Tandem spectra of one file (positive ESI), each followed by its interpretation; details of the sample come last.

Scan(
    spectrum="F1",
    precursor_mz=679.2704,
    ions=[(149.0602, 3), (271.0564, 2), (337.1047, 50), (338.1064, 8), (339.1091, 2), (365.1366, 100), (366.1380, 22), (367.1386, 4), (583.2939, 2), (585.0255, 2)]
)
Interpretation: Ranked ion formulas (unconfirmed): C32H43N2O14+, score 0.11. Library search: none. RT = 2.5 min

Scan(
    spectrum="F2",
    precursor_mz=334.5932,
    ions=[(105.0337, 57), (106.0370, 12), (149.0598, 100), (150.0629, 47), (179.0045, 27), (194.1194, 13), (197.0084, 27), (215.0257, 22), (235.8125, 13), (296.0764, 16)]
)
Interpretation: No formula scored well. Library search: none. RT = 2.7 min

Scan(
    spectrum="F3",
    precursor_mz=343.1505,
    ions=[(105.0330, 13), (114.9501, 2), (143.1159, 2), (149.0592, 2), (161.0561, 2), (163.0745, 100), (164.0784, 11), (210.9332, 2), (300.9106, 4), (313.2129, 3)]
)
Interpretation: Ranked ion formulas (unconfirmed): C15H23N2O7+, score 0.10. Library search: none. RT = 3.0 min

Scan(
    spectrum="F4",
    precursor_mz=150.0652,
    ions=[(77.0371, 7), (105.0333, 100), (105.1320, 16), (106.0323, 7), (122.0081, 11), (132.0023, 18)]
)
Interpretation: Best ion formula, uncertain: C7H8N3O+. This scan alone may not settle the call. RT = 3.0 min

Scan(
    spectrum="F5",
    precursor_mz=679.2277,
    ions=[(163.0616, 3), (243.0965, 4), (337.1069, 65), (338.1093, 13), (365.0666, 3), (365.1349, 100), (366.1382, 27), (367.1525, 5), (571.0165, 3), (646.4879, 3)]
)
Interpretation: Ranked ion formulas (unconfirmed): C38H35N2O10+, score 0.11. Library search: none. RT = 4.2 min

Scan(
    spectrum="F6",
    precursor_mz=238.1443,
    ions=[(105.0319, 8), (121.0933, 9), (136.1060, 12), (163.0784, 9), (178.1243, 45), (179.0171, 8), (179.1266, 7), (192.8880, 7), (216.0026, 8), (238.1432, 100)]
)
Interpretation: Best ion formula, uncertain: C13H20NO3+. This scan alone may not settle the call. RT = 4.3 min

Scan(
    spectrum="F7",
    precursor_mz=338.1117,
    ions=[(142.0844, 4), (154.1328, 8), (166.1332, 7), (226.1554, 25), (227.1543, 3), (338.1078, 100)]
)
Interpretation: By mass alone: 166.1332 C9H16N3+, 154.1328 C8H16N3+. No formula scored well. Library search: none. RT = 4.4 min

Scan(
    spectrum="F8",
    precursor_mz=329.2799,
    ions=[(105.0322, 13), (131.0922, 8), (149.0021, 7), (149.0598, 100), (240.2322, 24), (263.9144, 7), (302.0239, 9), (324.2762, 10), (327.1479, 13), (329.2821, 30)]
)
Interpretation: Best ion formula, uncertain: C18H37N2O3+. This scan alone may not settle the call. RT = 4.5 min.
Peaks:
  149.0598 C9H9O2+
  240.2322 C15H30NO+ (C3H7NO2 lost)
  329.2821 C18H37N2O3+ precursor

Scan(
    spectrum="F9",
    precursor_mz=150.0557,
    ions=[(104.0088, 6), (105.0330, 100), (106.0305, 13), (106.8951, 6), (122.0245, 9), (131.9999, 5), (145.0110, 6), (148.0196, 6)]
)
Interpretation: Best ion formula, uncertain: C8H8NO2+. This scan alone may not settle the call. RT = 4.8 min.
Peaks:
  105.0330 C7H5O+ (CH3NO lost)

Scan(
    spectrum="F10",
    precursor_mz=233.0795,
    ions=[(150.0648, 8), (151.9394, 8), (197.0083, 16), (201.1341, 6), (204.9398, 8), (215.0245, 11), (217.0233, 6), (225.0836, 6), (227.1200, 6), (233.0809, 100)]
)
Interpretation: Best ion formula, uncertain: C13H13O4+. Possibly formed in the source. RT = 5.0 min

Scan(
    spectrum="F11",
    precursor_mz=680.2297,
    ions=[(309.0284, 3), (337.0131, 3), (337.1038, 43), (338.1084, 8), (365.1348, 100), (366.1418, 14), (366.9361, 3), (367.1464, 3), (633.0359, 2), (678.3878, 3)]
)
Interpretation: Ranked ion formulas (unconfirmed): C30H38N3O15+, score 0.11. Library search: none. RT = 5.4 min

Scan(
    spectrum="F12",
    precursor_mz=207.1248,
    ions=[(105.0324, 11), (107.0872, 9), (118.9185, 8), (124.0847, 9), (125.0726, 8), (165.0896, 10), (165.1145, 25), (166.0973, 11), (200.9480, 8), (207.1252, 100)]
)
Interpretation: Best ion formula, uncertain: C10H15N4O+. The call may need more than this one scan. RT = 5.7 min

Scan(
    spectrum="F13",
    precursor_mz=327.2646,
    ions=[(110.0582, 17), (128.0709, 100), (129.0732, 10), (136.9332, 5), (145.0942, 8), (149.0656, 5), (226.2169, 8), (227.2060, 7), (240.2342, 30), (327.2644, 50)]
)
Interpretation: Ion C18H35N2O3+, likely [M+H]+ of C18H34N2O3; structure open. RT = 5.7 min.
Peaks:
  128.0709 C6H10NO2+
  226.2169 C14H28NO+
  327.2644 C18H35N2O3+ precursor

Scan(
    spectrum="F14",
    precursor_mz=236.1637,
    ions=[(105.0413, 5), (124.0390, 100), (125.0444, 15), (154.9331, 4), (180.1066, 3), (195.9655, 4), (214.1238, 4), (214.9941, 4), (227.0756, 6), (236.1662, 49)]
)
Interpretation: Best ion formula, uncertain: C14H22NO2+. RT = 5.9 min.
Peaks:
  124.0390 C6H6NO2+
  236.1662 C14H22NO2+ precursor

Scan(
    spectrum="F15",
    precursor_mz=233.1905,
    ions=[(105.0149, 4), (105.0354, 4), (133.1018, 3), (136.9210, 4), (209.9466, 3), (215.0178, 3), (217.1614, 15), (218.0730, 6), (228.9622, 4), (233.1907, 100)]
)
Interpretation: Best ion formula, uncertain: C16H25O+. This scan alone may not settle the call. RT = 6.3 min

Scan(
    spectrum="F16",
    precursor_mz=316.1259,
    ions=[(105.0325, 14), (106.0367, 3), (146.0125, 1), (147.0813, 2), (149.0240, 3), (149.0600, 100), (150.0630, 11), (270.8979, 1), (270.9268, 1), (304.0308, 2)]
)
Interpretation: Likely Diethylene glycol dibenzoate, O=C(OCCOCCOC(=O)c1ccccc1)c1ccccc1 (C18H18O5, [M+H]+). What was isolated is the M+1 isotope of that ion. RT = 6.3 min

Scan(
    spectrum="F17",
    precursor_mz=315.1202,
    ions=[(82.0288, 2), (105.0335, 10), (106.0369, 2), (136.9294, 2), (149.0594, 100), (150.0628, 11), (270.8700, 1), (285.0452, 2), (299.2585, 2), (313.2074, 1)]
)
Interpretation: No formula scored well. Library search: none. RT = 6.5 min

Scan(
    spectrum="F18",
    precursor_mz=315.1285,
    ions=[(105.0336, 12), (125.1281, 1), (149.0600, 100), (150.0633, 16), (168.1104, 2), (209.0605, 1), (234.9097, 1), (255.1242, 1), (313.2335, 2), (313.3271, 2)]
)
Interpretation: Ranked ion formulas (unconfirmed): C11H23O10+, score 0.43. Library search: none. RT = 6.9 min

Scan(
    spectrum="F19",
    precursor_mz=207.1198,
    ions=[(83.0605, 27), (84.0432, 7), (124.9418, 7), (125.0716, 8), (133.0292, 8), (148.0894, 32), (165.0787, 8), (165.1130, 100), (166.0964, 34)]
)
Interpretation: By mass alone: 83.0605 C4H7N2+. No formula scored well. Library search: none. RT = 7.3 min

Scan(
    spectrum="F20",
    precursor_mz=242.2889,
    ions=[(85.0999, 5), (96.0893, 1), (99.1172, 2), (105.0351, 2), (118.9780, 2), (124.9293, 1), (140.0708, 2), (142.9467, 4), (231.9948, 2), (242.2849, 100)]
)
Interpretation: No formula scored well. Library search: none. RT = 7.3 min

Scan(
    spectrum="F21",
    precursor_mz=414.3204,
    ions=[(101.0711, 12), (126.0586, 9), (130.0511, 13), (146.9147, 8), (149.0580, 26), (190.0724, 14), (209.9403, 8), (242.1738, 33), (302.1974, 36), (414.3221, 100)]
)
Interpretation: By mass alone: 101.0711 C4H9N2O+. No formula scored well. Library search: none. RT = 7.7 min

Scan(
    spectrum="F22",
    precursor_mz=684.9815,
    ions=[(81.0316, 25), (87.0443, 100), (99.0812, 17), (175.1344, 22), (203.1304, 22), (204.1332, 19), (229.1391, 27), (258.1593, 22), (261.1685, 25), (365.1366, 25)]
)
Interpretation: By mass alone: 99.0812 C6H11O+, 87.0443 C4H7O2+. No formula scored well. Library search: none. RT = 8.4 min

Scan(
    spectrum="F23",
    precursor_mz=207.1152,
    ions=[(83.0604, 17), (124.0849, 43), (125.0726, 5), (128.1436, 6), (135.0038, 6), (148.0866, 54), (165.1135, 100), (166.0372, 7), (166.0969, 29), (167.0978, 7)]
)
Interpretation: By mass alone: 128.1436 C8H18N+. No formula scored well. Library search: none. RT = 8.5 min

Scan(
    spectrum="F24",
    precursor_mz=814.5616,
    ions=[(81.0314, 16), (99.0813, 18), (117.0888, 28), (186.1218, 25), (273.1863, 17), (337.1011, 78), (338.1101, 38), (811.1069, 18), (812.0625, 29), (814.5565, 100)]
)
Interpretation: Best ion formula, uncertain: C42H82NNaO10P+. This scan alone may not settle the call. RT = 8.8 min

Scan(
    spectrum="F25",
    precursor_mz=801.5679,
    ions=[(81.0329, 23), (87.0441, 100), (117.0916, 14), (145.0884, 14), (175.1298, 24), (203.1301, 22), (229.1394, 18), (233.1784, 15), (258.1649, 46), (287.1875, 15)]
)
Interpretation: By mass alone: 117.0916 C6H13O2+, 87.0441 C4H7O2+. No formula scored well. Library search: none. RT = 9.0 min

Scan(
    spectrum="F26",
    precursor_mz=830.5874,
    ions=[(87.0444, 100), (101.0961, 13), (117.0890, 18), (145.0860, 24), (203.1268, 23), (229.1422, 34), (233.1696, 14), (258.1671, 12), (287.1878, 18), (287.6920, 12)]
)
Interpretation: By mass alone: 145.0860 C7H13O3+, 101.0961 C6H13O+, 87.0444 C4H7O2+. No formula scored well. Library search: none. RT = 9.2 min

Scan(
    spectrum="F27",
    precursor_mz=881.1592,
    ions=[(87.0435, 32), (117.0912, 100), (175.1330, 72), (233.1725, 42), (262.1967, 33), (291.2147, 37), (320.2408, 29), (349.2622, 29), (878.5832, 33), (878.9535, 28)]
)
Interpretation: By mass alone: 117.0912 C6H13O2+, 87.0435 C4H7O2+. No formula scored well. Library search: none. RT = 9.3 min

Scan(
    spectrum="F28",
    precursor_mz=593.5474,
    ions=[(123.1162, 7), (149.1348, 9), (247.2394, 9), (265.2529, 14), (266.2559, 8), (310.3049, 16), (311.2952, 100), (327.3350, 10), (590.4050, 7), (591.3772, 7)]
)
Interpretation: Best ion formula, uncertain: C38H73O4+. RT = 9.4 min.
Peaks:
  123.1162 C9H15+
  265.2529 C18H33O+
  311.2952 C20H39O2+

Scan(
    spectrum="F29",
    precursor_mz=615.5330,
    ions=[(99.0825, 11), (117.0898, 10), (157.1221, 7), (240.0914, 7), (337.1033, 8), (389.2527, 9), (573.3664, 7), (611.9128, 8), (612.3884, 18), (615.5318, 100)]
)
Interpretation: Ion formula C38H72NaO4+; adduct and structure open. This ion alone may not settle the call. RT = 9.4 min

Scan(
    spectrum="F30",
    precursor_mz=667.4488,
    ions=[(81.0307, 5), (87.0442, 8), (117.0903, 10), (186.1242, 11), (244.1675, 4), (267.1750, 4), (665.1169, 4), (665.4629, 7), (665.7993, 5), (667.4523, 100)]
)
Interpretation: By mass alone: 87.0442 C4H7O2+. No formula scored well. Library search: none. RT = 10.0 min

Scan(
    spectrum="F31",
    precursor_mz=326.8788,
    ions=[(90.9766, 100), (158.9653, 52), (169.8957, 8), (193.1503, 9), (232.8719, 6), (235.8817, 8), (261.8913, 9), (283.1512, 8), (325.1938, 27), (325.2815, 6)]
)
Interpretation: Likely inorganic or metal-containing ion. RT = 10.1 min

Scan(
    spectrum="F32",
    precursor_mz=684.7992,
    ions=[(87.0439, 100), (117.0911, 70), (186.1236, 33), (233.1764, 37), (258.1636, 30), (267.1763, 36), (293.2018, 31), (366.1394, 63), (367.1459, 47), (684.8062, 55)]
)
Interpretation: By mass alone: 117.0911 C6H13O2+, 87.0439 C4H7O2+. No formula scored well. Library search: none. RT = 10.2 min

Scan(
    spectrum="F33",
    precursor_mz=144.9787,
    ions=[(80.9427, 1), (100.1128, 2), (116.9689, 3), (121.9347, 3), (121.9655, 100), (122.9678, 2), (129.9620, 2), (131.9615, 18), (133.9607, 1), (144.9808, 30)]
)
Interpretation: Likely inorganic or metal-containing ion. RT = 10.8 min

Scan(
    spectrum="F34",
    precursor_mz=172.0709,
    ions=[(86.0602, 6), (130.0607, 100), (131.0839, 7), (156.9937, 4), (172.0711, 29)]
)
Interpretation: Ion C6H10N3O3+, likely [M+H]+ of C6H9N3O3; structure open. RT = 10.9 min.
Peaks:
  86.0602 C4H8NO+ (C2H2N2O2 lost)
  130.0607 C4H8N3O2+ (C2H2O lost)
  172.0711 C6H10N3O3+ precursor

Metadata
Mass spectrometer: maXis
Sample: run type: blank
Project: Danone fermentation study
Tags: fecal, fermentation, fermented foods
MassIVE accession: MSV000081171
